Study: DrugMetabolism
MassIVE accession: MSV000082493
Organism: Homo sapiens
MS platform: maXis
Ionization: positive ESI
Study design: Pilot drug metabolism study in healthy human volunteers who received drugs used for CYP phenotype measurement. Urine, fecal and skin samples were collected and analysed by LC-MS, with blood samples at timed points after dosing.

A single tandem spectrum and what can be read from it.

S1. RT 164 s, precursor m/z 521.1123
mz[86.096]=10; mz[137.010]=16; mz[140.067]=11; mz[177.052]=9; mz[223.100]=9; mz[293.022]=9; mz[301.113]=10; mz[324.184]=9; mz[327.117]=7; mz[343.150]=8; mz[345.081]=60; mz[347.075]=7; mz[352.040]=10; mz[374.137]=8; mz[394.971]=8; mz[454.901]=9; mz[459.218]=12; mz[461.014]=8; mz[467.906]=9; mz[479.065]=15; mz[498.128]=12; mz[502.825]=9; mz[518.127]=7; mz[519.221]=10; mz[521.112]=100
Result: Precursor loses C6H8O6 to 345.081. By mass alone: 86.096 C5H12N+. Commonly read as 86.096 (leucine or isoleucine immonium), though other structures fit. No confident formula. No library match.
